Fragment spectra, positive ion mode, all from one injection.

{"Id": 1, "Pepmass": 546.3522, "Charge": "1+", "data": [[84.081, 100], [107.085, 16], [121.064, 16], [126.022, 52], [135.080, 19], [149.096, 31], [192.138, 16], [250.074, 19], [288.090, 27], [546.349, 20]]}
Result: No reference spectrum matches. Candidate ion formulas, none certain: C30H48N3O6+ (92% of fragment height). By mass alone: 149.096 C10H13O+, 135.080 C9H11O+, 107.085 C8H11+, 84.081 C5H10N+. Possible markers: 84.081 (lysine or pipecolate immonium). Elutes at 4.9 min.

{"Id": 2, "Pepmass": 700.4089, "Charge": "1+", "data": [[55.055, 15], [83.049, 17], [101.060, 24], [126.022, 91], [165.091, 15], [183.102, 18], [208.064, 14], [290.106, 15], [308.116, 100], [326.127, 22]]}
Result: Tentative composition C32H62NO15+. This scan alone may not settle the call. Much of the strong signal is not assigned to this ion. Elutes at 4.9 min.

{"Id": 3, "Pepmass": 562.3037, "data": [[83.049, 11, "C5H7O+"], [107.085, 15, "C8H11+"], [119.086, 12, "C9H11+"], [126.022, 100, "C2H8NO3S+"], [147.080, 11, "C10H11O+"], [149.096, 16, "C10H13O+"], [165.091, 17, "C10H13O2+"], [250.074, 14, "C9H16NO5S+"], [290.106, 23, "C12H20NO5S+"], [308.116, 18, "C12H22NO6S+"]]}
Result: Tentative composition C27H48NO9S+. Elutes at 4.9 min.

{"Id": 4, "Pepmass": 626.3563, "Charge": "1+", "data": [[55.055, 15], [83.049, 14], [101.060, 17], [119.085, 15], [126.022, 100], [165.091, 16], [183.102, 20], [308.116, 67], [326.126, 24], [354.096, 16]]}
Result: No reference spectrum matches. No confident formula. By mass alone: 119.085 C9H11+, 101.060 C5H9O2+, 83.049 C5H7O+, 55.055 C4H7+. Elutes at 4.9 min.

{"Id": 5, "Pepmass": 489.3434, "Charge": "1+", "data": [[84.081, 24, "C5H10N+"], [95.049, 6, "C6H7O+"], [135.080, 13, "C9H11O+"], [150.091, 7, "C9H12NO+"], [178.122, 7, "C11H16NO+"], [340.227, 10, "C22H30NO2+"], [394.274, 15, "C26H36NO2+"], [412.285, 10, "C26H38NO3+"], [437.280, 10], [489.343, 100, "C27H45N4O4+ (precursor)"]]}
Result: Tentative composition C27H45N4O4+. Elutes at 4.9 min.

{"Id": 6, "Pepmass": 410.2299, "Charge": "1+", "data": [[154.122, 21, "C9H16NO+"], [182.154, 16, "C11H20NO+"], [200.128, 100, "C10H18NO3+"], [228.159, 93, "C12H22NO3+"]]}
Result: Tentative composition C20H37KNO5+. Another ion of the same compound would help confirm this. Elutes at 5.0 min.

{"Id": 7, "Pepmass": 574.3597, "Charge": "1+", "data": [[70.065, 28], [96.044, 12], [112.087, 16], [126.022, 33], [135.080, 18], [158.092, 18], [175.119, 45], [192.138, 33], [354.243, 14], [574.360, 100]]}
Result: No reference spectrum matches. Candidate ion formulas, none certain: C30H48N5O6+ (96% of fragment height). By mass alone: 158.092 C6H12N3O2+, 135.080 C9H11O+, 112.087 C5H10N3+, 96.044 C5H6NO+, 70.065 C4H8N+. Possible markers: 70.065 (proline immonium). Elutes at 5.0 min.

{"Id": 8, "Pepmass": 602.3434, "data": [[60.081, 7, "C3H10N+"], [86.097, 21, "C5H12N+"], [104.107, 88, "C5H14NO+"], [125.000, 5, "C2H6O4P+"], [126.022, 4], [184.073, 100, "C5H15NO4P+"], [312.070, 4]]}
Result: Probably PC 22:4;O, C30H52NO9P, as [M+H]+. Elutes at 5.0 min.

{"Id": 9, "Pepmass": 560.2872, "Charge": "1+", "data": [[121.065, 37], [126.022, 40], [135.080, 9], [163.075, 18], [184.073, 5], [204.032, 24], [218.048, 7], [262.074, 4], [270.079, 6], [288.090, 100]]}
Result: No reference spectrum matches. Candidate ion formulas, none certain: C27H46NO9S+ (100% of fragment height). By mass alone: 135.080 C9H11O+, 121.065 C8H9O+. Elutes at 5.0 min.

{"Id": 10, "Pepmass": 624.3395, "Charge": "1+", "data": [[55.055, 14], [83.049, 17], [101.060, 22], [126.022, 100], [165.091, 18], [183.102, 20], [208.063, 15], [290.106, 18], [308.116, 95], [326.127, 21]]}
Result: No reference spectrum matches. No confident formula. By mass alone: 101.060 C5H9O2+, 83.049 C5H7O+, 55.055 C4H7+. Elutes at 5.0 min.

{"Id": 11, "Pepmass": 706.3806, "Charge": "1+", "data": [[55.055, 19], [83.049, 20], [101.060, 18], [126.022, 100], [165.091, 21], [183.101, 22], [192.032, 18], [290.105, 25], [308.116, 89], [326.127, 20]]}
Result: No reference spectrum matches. No confident formula. By mass alone: 101.060 C5H9O2+, 83.049 C5H7O+, 55.055 C4H7+. Elutes at 5.0 min.

{"Id": 12, "Pepmass": 594.3301, "Charge": "1+", "data": [[55.055, 39, "C4H7+"], [83.049, 39, "C5H7O+"], [119.085, 24, "C9H11+"], [126.022, 100, "C2H8NO3S+"], [147.080, 18, "C10H11O+"], [165.091, 28, "C10H13O2+"], [183.101, 52, "C10H15O3+"], [290.106, 35, "C12H20NO5S+"], [308.116, 66, "C12H22NO6S+"], [326.127, 18, "C12H24NO7S+"]]}
Result: Tentative composition C28H52NO10S+. Elutes at 5.0 min.

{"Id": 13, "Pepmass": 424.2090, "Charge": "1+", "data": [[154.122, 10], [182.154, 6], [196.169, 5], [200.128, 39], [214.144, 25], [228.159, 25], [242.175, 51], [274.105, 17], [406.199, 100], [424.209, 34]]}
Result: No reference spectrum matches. Candidate ion formulas, none certain: C23H31NNaO5+ (94% of fragment height); C20H30N3O7+ (94% of fragment height). The first would be C23H31NO5 as [M+Na]+. Assuming C23H31NNaO5+: fragment formulas: 406.199 C23H29NNaO4+, 274.105 C13H17NNaO4+, 242.175 C13H24NO3+, 228.159 C12H22NO3+, 214.144 C11H20NO3+, 200.128 C10H18NO3+, 196.169 C12H22NO+, 182.154 C11H20NO+, 154.122 C9H16NO+. Losses from the precursor: H2O to 406.199. Elutes at 5.0 min.

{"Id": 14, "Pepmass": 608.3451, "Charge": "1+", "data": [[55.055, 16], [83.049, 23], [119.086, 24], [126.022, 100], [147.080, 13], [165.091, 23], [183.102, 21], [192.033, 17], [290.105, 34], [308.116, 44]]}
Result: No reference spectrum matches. Candidate ion formulas, none certain: C29H54NO10S+ (100% of fragment height). Assuming C29H54NO10S+: fragments: 308.116 C12H22NO6S+, 290.105 C12H20NO5S+, 192.033 C6H10NO4S+, 183.102 C10H15O3+, 165.091 C10H13O2+, 147.080 C10H11O+, 126.022 C2H8NO3S+, 119.086 C9H11+, 83.049 C5H7O+, 55.055 C4H7+. Elutes at 5.0 min.

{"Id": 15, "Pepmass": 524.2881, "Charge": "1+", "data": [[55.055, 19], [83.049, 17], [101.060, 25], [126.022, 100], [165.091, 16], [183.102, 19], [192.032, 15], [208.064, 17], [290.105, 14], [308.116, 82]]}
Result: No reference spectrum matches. Candidate ion formulas, none certain: C24H46NO9S+ (100% of fragment height). By mass alone: 101.060 C5H9O2+, 83.049 C5H7O+, 55.055 C4H7+. Elutes at 5.1 min.

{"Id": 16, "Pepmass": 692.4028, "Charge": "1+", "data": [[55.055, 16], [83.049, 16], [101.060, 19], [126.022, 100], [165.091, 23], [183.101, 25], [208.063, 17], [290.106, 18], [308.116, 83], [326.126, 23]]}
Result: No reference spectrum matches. No confident formula. By mass alone: 101.060 C5H9O2+, 83.049 C5H7O+, 55.055 C4H7+. Elutes at 5.1 min.

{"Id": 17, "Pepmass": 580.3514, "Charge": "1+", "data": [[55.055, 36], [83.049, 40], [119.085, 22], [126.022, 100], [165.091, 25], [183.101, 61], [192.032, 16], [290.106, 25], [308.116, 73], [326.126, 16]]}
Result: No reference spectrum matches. Candidate ion formulas, none certain: C28H54NO9S+ (100% of fragment height). Assuming C28H54NO9S+: fragment formulas: 326.126 C12H24NO7S+, 308.116 C12H22NO6S+, 290.106 C12H20NO5S+, 192.032 C6H10NO4S+, 183.101 C10H15O3+, 165.091 C10H13O2+, 126.022 C2H8NO3S+, 119.085 C9H11+, 83.049 C5H7O+, 55.055 C4H7+. Elutes at 5.1 min.

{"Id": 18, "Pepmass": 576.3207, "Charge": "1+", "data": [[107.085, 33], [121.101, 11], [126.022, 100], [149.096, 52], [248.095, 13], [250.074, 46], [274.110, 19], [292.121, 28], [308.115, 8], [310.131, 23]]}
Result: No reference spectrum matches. No confident formula. By mass alone: 149.096 C10H13O+, 107.085 C8H11+. Elutes at 5.1 min.

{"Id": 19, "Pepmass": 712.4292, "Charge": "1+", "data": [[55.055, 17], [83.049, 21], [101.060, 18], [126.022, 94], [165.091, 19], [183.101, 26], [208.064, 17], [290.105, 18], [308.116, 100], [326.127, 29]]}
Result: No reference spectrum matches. No confident formula. By mass alone: 101.060 C5H9O2+, 83.049 C5H7O+, 55.055 C4H7+. Elutes at 5.1 min.

{"Id": 20, "Pepmass": 678.4244, "Charge": "1+", "data": [[55.055, 18, "C4H7+"], [83.049, 18, "C5H7O+"], [101.060, 12, "C5H9O2+"], [119.085, 16, "C9H11+"], [126.022, 100, "C2H8NO3S+"], [165.091, 20, "C10H13O2+"], [183.101, 25, "C10H15O3+"], [290.105, 19, "C12H20NO5S+"], [308.116, 59, "C12H22NO6S+"], [326.127, 18, "C12H24NO7S+"]]}
Result: Tentative composition C34H64NO10S+. Elutes at 5.1 min.

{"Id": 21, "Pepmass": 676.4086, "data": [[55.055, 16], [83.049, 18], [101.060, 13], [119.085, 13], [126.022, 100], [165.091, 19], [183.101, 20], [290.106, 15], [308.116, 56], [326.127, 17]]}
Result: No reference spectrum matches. No confident formula. By mass alone: 119.085 C9H11+, 101.060 C5H9O2+, 83.049 C5H7O+, 55.055 C4H7+. Elutes at 5.1 min.

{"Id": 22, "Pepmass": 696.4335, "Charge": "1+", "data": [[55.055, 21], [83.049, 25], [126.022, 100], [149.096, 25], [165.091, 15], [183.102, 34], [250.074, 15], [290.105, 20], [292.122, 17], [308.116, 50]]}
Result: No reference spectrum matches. No confident formula. By mass alone: 149.096 C10H13O+, 83.049 C5H7O+, 55.055 C4H7+. Elutes at 5.1 min.

{"Id": 23, "Pepmass": 438.2608, "Charge": "1+", "data": [[102.055, 6, "C4H8NO2+"], [154.123, 6, "C9H16NO+"], [182.154, 12, "C11H20NO+"], [200.128, 8, "C10H18NO3+"], [228.159, 65, "C12H22NO3+"], [256.191, 100, "C14H26NO3+"]]}
Result: A weak lead: LPE 15:1, C20H40NO7P, [M+H]+. This scan alone may not settle the call. Elutes at 5.2 min.

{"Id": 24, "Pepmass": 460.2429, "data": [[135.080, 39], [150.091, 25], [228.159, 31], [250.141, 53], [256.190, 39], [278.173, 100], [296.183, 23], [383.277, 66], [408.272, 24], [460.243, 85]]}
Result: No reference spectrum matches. No confident formula. By mass alone: 135.080 C9H11O+. Elutes at 5.2 min.

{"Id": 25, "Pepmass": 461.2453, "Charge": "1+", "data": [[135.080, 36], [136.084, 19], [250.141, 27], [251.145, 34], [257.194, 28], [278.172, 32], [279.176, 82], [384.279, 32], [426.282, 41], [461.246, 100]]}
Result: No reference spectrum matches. No confident formula. By mass alone: 135.080 C9H11O+. Elutes at 5.2 min.

{"Id": 26, "Pepmass": 308.1156, "Charge": "1+", "data": [[55.055, 34, "C4H7+"], [83.049, 37, "C5H7O+"], [93.070, 11, "C7H9+"], [101.060, 48, "C5H9O2+"], [119.085, 17, "C9H11+"], [126.022, 100, "C2H8NO3S+"], [165.091, 12, "C10H13O2+"], [183.101, 23, "C10H15O3+"], [208.064, 17, "C7H14NO4S+"], [308.116, 47, "C12H22NO6S+ (precursor)"]]}
Result: Tentative composition C12H22NO6S+. Elutes at 5.2 min.

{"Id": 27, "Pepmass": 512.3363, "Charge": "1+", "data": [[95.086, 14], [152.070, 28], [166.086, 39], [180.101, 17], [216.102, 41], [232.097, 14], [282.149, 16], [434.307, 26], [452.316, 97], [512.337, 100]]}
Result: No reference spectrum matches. Candidate ion formulas, none certain: C31H46NO5+ (100% of fragment height). Assuming C31H46NO5+: peaks explained: 452.316 C29H42NO3+, 434.307 C29H40NO2+, 282.149 C18H20NO2+, 232.097 C13H14NO3+, 216.102 C13H14NO2+, 180.101 C10H14NO2+, 166.086 C9H12NO2+, 152.070 C8H10NO2+, 95.086 C7H11+. Losses from the precursor: C2H4O2 to 452.316. Elutes at 5.2 min.

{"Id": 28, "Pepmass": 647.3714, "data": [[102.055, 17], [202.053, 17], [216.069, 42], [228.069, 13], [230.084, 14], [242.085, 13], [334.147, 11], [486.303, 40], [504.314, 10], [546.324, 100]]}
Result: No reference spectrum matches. Candidate ion formulas, none certain: C35H55N2O7S+ (100% of fragment height). By mass alone: 102.055 C4H8NO2+. Elutes at 5.3 min.

{"Id": 29, "Pepmass": 386.2898, "Charge": "1+", "data": [[60.081, 17, "C3H10N+"], [67.055, 13, "C5H7+"], [81.070, 20, "C6H9+"], [83.086, 25, "C6H11+"], [85.028, 15, "C4H5O2+"], [95.085, 75, "C7H11+"], [109.101, 66, "C8H13+"], [165.164, 29, "C12H21+"], [183.174, 26, "C12H23O+"], [386.290, 100, "C21H40NO5+ (precursor)"]]}
Result: Ion C21H40NO5+, likely [M+H]+ of C21H39NO5; structure open. Elutes at 5.3 min.

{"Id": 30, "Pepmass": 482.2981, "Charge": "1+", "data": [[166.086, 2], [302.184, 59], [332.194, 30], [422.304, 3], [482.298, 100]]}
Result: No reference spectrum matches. Candidate ion formulas, none certain: C26H41N3NaO4+ (82% of fragment height). Elutes at 5.3 min.

{"Id": 31, "Pepmass": 460.3160, "Charge": "1+", "data": [[135.080, 50, "C9H11O+"], [149.096, 22, "C10H13O+"], [163.112, 40, "C11H15O+"], [193.097, 17, "C10H13N2O2+"], [250.141, 14], [263.175, 100, "C15H23N2O2+"], [278.172, 22], [293.186, 17, "C16H25N2O3+"], [399.300, 18, "C25H39N2O2+"], [425.279, 28, "C26H37N2O3+"]]}
Result: Tentative composition C26H42N3O4+. Elutes at 5.3 min.

{"Id": 32, "Pepmass": 574.3493, "Charge": "1+", "data": [[60.081, 5, "C3H10N+"], [86.096, 20, "C5H12N+"], [104.107, 72, "C5H14NO+"], [125.000, 5, "C2H6O4P+"], [126.022, 5], [184.073, 100, "C5H15NO4P+"], [288.089, 3], [574.349, 7, "C29H53NO8P+ (precursor)"]]}
Result: Tentative composition C29H53NO8P+. Elutes at 5.3 min.

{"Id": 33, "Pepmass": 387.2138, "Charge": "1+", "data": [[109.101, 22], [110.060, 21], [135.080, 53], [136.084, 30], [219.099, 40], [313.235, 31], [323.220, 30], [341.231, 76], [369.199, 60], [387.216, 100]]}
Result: Ion C21H32NaO5+, likely [M+Na]+ of C21H32O5; structure open. Elutes at 5.3 min.

{"Id": 34, "Pepmass": 373.2344, "data": [[135.080, 12, "C9H11O+"], [136.084, 7], [140.070, 4], [145.101, 3, "C11H13+"], [168.102, 3], [169.105, 2], [193.120, 9, "C10H18NaO2+"], [223.130, 17, "C11H20NaO3+"], [355.246, 13], [373.234, 100, "C21H34NaO4+ (precursor)"]]}
Result: Ion C21H34NaO4+, likely [M+Na]+ of C21H34O4; structure open. Elutes at 5.4 min.

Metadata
Source given for the study: environmental samples
Mass spectrometer: Q Exactive
Method: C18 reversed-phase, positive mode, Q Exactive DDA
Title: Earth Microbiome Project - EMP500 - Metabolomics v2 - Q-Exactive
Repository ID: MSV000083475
